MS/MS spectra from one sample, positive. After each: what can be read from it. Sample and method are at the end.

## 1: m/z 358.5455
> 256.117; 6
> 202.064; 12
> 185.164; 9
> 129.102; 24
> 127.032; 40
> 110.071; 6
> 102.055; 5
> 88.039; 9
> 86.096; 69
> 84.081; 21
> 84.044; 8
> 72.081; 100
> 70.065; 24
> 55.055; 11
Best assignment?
By mass alone: 129.102 C6H13N2O+, 110.071 C5H8N3+, 102.055 C4H8NO2+, 88.039 C3H6NO2+, 86.096 C5H12N+, 84.081 C5H10N+, 84.044 C4H6NO+, 72.081 C4H10N+, 70.065 C4H8N+, 55.055 C4H7+. Often a marker: 86.096 (leucine or isoleucine immonium), 84.081 (lysine or pipecolate immonium), 70.065 (proline immonium); isomers are possible. Eluted at 131 s.

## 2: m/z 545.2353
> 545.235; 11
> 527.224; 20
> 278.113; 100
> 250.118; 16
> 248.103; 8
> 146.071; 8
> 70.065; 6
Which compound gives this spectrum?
Candidate ion formulas, none certain: C25H33N6O8+, score 0.24. Neutral losses: H2O to 527.224. By mass alone: 146.071 C8H8N3+, 70.065 C4H8N+. Eluted at 125 s.

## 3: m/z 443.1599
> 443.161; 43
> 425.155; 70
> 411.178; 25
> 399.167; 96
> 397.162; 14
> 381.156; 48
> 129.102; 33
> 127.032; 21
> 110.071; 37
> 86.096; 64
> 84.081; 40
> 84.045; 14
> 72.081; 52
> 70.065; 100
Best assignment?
By mass alone: 129.102 C6H13N2O+, 110.071 C5H8N3+, 86.096 C5H12N+, 84.081 C5H10N+, 84.045 C4H6NO+, 72.081 C4H10N+, 70.065 C4H8N+. Often a marker: 110.071 (histidine immonium), 86.096 (leucine or isoleucine immonium), 84.081 (lysine or pipecolate immonium); isomers are possible. Eluted at 124 s.

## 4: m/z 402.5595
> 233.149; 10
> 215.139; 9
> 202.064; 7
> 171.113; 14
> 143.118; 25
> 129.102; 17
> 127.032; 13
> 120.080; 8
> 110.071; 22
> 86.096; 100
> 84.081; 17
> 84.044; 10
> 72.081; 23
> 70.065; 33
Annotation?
By mass alone: 171.113 C8H15N2O2+, 143.118 C7H15N2O+, 129.102 C6H13N2O+, 120.080 C8H10N+, 110.071 C5H8N3+, 86.096 C5H12N+, 84.081 C5H10N+, 84.044 C4H6NO+, 72.081 C4H10N+, 70.065 C4H8N+. Often a marker: 110.071 (histidine immonium), 84.081 (lysine or pipecolate immonium), 70.065 (proline immonium); isomers are possible. Eluted at 147 s.

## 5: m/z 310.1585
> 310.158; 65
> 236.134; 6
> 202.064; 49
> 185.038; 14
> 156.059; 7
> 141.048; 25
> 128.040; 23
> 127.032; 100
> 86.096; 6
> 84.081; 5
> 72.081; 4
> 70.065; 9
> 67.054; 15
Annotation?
Candidate ion formulas, none certain: C15H24N3O2S+, score 0.15. By mass alone: 86.096 C5H12N+, 84.081 C5H10N+, 70.065 C4H8N+, 67.054 C5H7+. Eluted at 141 s.

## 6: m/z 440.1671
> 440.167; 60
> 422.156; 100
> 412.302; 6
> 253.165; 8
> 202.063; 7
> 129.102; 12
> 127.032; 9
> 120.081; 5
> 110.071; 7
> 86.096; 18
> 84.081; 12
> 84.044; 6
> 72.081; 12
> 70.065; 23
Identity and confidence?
Neutral losses: H2O to 422.156. By mass alone: 129.102 C6H13N2O+, 120.081 C8H10N+, 110.071 C5H8N3+, 86.096 C5H12N+, 84.081 C5H10N+, 84.044 C4H6NO+, 72.081 C4H10N+, 70.065 C4H8N+. Often a marker: 86.096 (leucine or isoleucine immonium), 70.065 (proline immonium); isomers are possible. Eluted at 133 s.

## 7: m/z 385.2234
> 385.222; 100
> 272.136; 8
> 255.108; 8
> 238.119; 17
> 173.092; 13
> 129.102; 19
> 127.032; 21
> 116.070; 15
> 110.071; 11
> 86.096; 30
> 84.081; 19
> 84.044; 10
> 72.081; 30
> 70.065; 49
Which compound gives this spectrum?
Candidate ion formulas, none certain: C21H29N4O3+, score 0.24. By mass alone: 173.092 C7H13N2O3+, 129.102 C6H13N2O+, 116.070 C5H10NO2+, 110.071 C5H8N3+, 86.096 C5H12N+, 84.081 C5H10N+, 84.044 C4H6NO+, 72.081 C4H10N+, 70.065 C4H8N+. Often a marker: 110.071 (histidine immonium), 86.096 (leucine or isoleucine immonium), 84.081 (lysine or pipecolate immonium); isomers are possible. Eluted at 128 s.

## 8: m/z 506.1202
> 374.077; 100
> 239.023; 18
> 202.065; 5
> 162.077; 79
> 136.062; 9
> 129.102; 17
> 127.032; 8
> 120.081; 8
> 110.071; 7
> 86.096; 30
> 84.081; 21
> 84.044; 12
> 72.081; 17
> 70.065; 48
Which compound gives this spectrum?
Neutral losses: C5H8O4 to 374.077. By mass alone: 162.077 C7H8N5+, 136.062 C5H6N5+, 129.102 C6H13N2O+, 120.081 C8H10N+, 110.071 C5H8N3+, 86.096 C5H12N+, 84.081 C5H10N+, 84.044 C4H6NO+, 72.081 C4H10N+, 70.065 C4H8N+. Often a marker: 84.081 (lysine or pipecolate immonium), 70.065 (proline immonium); isomers are possible. Eluted at 142 s.

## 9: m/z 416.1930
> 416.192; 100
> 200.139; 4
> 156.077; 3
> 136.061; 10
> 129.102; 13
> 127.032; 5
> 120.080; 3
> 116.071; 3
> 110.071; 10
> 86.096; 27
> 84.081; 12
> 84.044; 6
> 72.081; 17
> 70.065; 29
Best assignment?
Candidate ion formulas, none certain: C20H26N5O5+, score 0.10. By mass alone: 156.077 C6H10N3O2+, 136.061 C5H6N5+, 129.102 C6H13N2O+, 120.080 C8H10N+, 116.071 C5H10NO2+, 110.071 C5H8N3+, 86.096 C5H12N+, 84.081 C5H10N+, 84.044 C4H6NO+, 72.081 C4H10N+, 70.065 C4H8N+. Often a marker: 136.061 (protonated adenine), 110.071 (histidine immonium), 86.096 (leucine or isoleucine immonium); isomers are possible. Eluted at 145 s.

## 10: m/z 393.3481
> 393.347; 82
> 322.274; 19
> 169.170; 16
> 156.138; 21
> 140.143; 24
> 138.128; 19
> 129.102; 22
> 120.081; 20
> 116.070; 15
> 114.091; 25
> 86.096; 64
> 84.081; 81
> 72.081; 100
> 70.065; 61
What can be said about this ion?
Candidate ion formulas, none certain: C24H45N2O2+, score 0.80. If C24H45N2O2+: assigned ions: 322.274 C20H36NO2+, 169.170 C10H21N2+, 156.138 C9H18NO+, 140.143 C9H18N+, 138.128 C9H16N+, 129.102 C6H13N2O+, 120.081 C8H10N+, 116.070 C5H10NO2+, 114.091 C6H12NO+, 86.096 C5H12N+, 84.081 C5H10N+, 72.081 C4H10N+, 70.065 C4H8N+. Eluted at 144 s.

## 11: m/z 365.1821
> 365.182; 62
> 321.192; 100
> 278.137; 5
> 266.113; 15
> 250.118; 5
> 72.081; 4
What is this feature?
Candidate ion formulas, none certain: C17H25N4O5+, score 0.30. Neutral losses: CO2 to 321.192. Eluted at 139 s.

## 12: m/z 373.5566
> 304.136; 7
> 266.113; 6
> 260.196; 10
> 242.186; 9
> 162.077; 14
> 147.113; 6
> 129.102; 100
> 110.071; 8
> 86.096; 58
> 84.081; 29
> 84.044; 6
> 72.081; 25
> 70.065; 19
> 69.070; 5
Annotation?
By mass alone: 162.077 C7H8N5+, 147.113 C6H15N2O2+, 129.102 C6H13N2O+, 110.071 C5H8N3+, 86.096 C5H12N+, 84.081 C5H10N+, 84.044 C4H6NO+, 72.081 C4H10N+, 70.065 C4H8N+, 69.070 C5H9+. Often a marker: 86.096 (leucine or isoleucine immonium), 84.081 (lysine or pipecolate immonium), 70.065 (proline immonium); isomers are possible. Eluted at 134 s.

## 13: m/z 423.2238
> 348.192; 100 C18H26N3O4+
> 330.181; 10 C18H24N3O3+
> 279.121; 12 C13H17N3O4+•
> 251.126; 7
> 129.102; 30 C6H13N2O+
> 127.032; 7
> 120.081; 13 C8H10N+
> 116.070; 11 C5H10NO2+
> 110.071; 28 C5H8N3+
> 86.096; 45 C5H12N+
> 84.081; 37 C5H10N+
> 84.044; 10 C4H6NO+
> 72.081; 24 C4H10N+
> 70.065; 59 C4H8N+
Identity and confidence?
C20H31N4O6+; most likely C20H30N4O6 as [M+H]+. No structure assigned. This scan alone may not settle the call. Eluted at 148 s.

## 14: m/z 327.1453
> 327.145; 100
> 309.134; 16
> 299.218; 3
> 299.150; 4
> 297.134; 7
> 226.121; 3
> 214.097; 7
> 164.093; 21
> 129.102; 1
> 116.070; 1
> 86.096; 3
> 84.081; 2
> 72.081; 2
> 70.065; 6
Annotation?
Neutral losses: H2O to 309.134, CO to 299.150, CH2O to 297.134. By mass alone: 164.093 C7H10N5+, 129.102 C6H13N2O+, 116.070 C5H10NO2+, 86.096 C5H12N+, 84.081 C5H10N+, 72.081 C4H10N+, 70.065 C4H8N+. Often a marker: 70.065 (proline immonium); isomers are possible. Eluted at 138 s.

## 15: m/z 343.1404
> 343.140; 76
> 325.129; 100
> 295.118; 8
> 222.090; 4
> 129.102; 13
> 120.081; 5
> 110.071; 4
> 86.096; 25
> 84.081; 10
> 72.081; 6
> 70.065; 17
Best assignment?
Candidate ion formulas, none certain: C17H19N4O4+, score 0.61. Top candidate: [M+H]+ of C17H18N4O4. If C17H19N4O4+: assigned ions: 325.129 C17H17N4O3+, 295.118 C16H15N4O2+, 129.102 C6H13N2O+, 120.081 C8H10N+, 110.071 C5H8N3+, 86.096 C5H12N+, 84.081 C5H10N+, 72.081 C4H10N+, 70.065 C4H8N+. Neutral losses: H2O to 325.129. Eluted at 126 s.

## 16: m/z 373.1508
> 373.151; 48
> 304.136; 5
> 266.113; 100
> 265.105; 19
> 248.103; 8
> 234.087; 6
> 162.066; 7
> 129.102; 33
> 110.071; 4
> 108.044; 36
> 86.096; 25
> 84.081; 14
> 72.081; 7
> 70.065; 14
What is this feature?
Candidate ion formulas, none certain: C18H21N4O5+, score 0.14. By mass alone: 129.102 C6H13N2O+, 108.044 C6H6NO+, 86.096 C5H12N+, 84.081 C5H10N+, 72.081 C4H10N+, 70.065 C4H8N+. Often a marker: 86.096 (leucine or isoleucine immonium); isomers are possible. Eluted at 139 s.

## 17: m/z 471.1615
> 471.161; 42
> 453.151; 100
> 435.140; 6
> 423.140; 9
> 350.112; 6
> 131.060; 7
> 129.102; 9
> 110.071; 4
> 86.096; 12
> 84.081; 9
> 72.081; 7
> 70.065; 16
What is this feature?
Candidate ion formulas, none certain: C21H23N6O7+, score 0.45. Neutral losses: H2O to 453.151. By mass alone: 131.060 C8H7N2+, 129.102 C6H13N2O+, 86.096 C5H12N+, 84.081 C5H10N+, 72.081 C4H10N+, 70.065 C4H8N+. Often a marker: 70.065 (proline immonium); isomers are possible. Eluted at 141 s.

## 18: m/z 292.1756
> 292.174; 7 C13H26NO6+ (precursor)
> 283.109; 16
> 178.071; 100 C6H12NO5+
> 160.060; 14 C6H10NO4+
> 148.060; 4 C5H10NO4+
> 142.050; 4 C6H8NO3+
> 132.065; 9 C5H10NO3+
> 130.050; 5 C5H8NO3+
> 114.055; 5 C5H8NO2+
> 74.060; 6 C3H8NO+
> 70.065; 9 C4H8N+
> 69.034; 7 C4H5O+
Best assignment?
Ion formula probably C13H26NO6+. Eluted at 125 s.

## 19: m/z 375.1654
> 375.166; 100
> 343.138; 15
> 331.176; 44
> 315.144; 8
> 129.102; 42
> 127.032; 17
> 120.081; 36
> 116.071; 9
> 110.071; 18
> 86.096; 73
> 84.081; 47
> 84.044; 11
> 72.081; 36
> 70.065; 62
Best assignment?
Neutral losses: CH4O to 343.138, CO2 to 331.176, C2H4O2 to 315.144. By mass alone: 129.102 C6H13N2O+, 120.081 C8H10N+, 116.071 C5H10NO2+, 110.071 C5H8N3+, 86.096 C5H12N+, 84.081 C5H10N+, 84.044 C4H6NO+, 72.081 C4H10N+, 70.065 C4H8N+. Often a marker: 120.081 (phenylalanine immonium), 110.071 (histidine immonium), 84.081 (lysine or pipecolate immonium); isomers are possible. Eluted at 149 s.

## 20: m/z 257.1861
> 257.186; 100 C13H25N2O3+ (precursor)
> 240.098; 2
> 223.071; 5
> 211.180; 24 C12H23N2O+
> 197.128; 8 C10H17N2O2+
> 146.117; 7 C7H16NO2+
> 129.102; 3 C6H13N2O+
> 129.066; 2 C5H9N2O2+
> 86.096; 16 C5H12N+
> 84.081; 5 C5H10N+
> 84.044; 13 C4H6NO+
> 72.081; 2 C4H10N+
> 70.065; 5 C4H8N+
> 58.066; 2 C3H8N+
Which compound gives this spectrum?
C13H25N2O3+; most likely C13H24N2O3 as [M+H]+. No structure assigned. Likely class: Carboxylic acids and derivatives. Eluted at 133 s.

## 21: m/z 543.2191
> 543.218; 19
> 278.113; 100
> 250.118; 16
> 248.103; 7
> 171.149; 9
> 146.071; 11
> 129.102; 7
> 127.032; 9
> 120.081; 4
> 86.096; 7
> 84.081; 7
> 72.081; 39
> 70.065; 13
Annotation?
Candidate ion formulas, none certain: C25H31N6O8+, score 0.14. By mass alone: 171.149 C9H19N2O+, 146.071 C8H8N3+, 129.102 C6H13N2O+, 86.096 C5H12N+, 84.081 C5H10N+, 72.081 C4H10N+, 70.065 C4H8N+. Eluted at 141 s.

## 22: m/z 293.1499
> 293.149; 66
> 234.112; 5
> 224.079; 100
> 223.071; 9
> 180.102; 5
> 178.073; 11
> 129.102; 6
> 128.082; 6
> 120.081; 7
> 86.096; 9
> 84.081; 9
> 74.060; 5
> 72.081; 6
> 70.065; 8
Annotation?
Candidate ion formulas, none certain: C15H21N2O4+, score 0.65. Top candidate: [M+H]+ of C15H20N2O4. If C15H21N2O4+: fragments: 234.112 C13H16NO3+, 223.071 C10H11N2O4+, 180.102 C10H14NO2+, 129.102 C6H13N2O+, 120.081 C8H10N+, 86.096 C5H12N+, 84.081 C5H10N+, 74.060 C3H8NO+, 72.081 C4H10N+, 70.065 C4H8N+. Eluted at 131 s.

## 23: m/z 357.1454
> 357.147; 15 C20H17N6O+ (precursor)
> 278.103; 100 C15H12N5O+
> 142.065; 17 C10H8N+
> 129.102; 22
> 86.096; 13
> 84.081; 11
> 72.081; 4
> 70.065; 12 C4H8N+
Identity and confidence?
C20H17N6O+; most likely C20H16N6O as [M+H]+. No structure assigned. Eluted at 143 s.

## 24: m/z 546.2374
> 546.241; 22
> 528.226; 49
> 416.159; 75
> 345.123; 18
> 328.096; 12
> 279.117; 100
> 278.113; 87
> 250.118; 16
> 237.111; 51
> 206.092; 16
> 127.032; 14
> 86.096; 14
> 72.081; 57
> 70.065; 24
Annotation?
Candidate ion formulas, none certain: C34H32N3O4+, score 0.33. Neutral losses: H2O to 528.226. By mass alone: 86.096 C5H12N+, 72.081 C4H10N+, 70.065 C4H8N+. Often a marker: 70.065 (proline immonium); isomers are possible. Eluted at 130 s.

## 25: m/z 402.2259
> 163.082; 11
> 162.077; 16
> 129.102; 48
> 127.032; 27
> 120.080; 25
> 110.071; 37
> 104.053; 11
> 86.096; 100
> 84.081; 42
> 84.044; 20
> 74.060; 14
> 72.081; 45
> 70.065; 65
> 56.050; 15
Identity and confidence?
By mass alone: 162.077 C7H8N5+, 129.102 C6H13N2O+, 120.080 C8H10N+, 110.071 C5H8N3+, 86.096 C5H12N+, 84.081 C5H10N+, 84.044 C4H6NO+, 74.060 C3H8NO+, 72.081 C4H10N+, 70.065 C4H8N+, 56.050 C3H6N+. Often a marker: 120.080 (phenylalanine immonium), 110.071 (histidine immonium), 86.096 (leucine or isoleucine immonium); isomers are possible. Eluted at 147 s.

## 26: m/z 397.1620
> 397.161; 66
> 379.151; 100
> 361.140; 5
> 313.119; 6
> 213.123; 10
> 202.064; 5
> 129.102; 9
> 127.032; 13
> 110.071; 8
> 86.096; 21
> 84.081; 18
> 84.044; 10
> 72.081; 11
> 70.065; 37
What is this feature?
Candidate ion formulas, none certain: C19H21N6O4+, score 0.21. Neutral losses: H2O to 379.151. By mass alone: 129.102 C6H13N2O+, 110.071 C5H8N3+, 86.096 C5H12N+, 84.081 C5H10N+, 84.044 C4H6NO+, 72.081 C4H10N+, 70.065 C4H8N+. Often a marker: 86.096 (leucine or isoleucine immonium), 84.081 (lysine or pipecolate immonium), 70.065 (proline immonium); isomers are possible. Eluted at 123 s.

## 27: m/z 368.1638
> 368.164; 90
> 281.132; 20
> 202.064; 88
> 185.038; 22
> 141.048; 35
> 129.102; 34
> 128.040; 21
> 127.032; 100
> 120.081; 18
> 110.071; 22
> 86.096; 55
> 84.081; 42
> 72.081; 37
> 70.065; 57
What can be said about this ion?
Candidate ion formulas, none certain: C17H26N3O4S+, score 0.62. Top candidate: [M+H]+ of C17H25N3O4S. If C17H26N3O4S+: fragments: 281.132 C14H21N2O2S+, 141.048 C6H9N2S+, 129.102 C6H13N2O+, 127.032 C5H7N2S+, 120.081 C8H10N+, 110.071 C5H8N3+, 86.096 C5H12N+, 84.081 C5H10N+, 72.081 C4H10N+, 70.065 C4H8N+. Eluted at 132 s.

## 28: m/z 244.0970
> 244.097; 100 C14H14NO3+ (precursor)
> 149.060; 9 C9H9O2+
> 147.113; 3
> 131.049; 62 C9H7O+
> 129.102; 4
> 107.049; 34 C7H7O+
> 105.070; 9 C8H9+
> 103.054; 58 C8H7+
> 96.044; 81 C5H6NO+
> 86.096; 6
> 84.081; 12
> 79.054; 7 C6H7+
> 72.081; 7
> 70.065; 18 C4H8N+
Which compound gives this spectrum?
Ion formula probably C14H14NO3+. Eluted at 131 s.
Structure candidates for C14H14NO3 [M]+, most likely first: 0.30 2-(3-hydroxypyridin-1-ium-1-yl)-3-phenylpropanoate, O=C(O)C(Cc1ccccc1)[n+]1cccc(O)c1; 0.70 not listed

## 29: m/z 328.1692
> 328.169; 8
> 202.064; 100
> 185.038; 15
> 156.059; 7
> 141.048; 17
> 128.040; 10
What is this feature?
Candidate ion formulas, none certain: C15H26N3O3S+, score 0.31. Eluted at 130 s.

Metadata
Source given for the study: environmental samples
Mass spectrometer: Q Exactive
Method: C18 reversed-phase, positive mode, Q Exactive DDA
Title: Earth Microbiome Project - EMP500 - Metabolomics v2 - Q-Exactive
